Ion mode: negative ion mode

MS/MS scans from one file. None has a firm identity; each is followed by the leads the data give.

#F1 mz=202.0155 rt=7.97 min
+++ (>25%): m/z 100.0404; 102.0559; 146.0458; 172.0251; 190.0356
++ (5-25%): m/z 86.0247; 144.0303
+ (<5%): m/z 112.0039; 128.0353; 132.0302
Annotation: No annotation.

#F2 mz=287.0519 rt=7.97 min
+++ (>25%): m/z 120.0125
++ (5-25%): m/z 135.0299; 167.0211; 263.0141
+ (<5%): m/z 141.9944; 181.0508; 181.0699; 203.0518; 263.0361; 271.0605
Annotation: Ranked ion formulas (unconfirmed): C8H11ClF3N4O2- 0.89; C11H15N2O3S2- 0.11. Top candidate: [M-H]- of C8H12ClF3N4O2.

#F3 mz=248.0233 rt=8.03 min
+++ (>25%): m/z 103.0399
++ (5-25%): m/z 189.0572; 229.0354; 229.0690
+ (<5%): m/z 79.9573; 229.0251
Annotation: Ranked ion formulas (unconfirmed): C8H10NO6S- 0.79. Top candidate: [M-H]- of C8H11NO6S. Small ions: 103.0399 C4H7O3-.
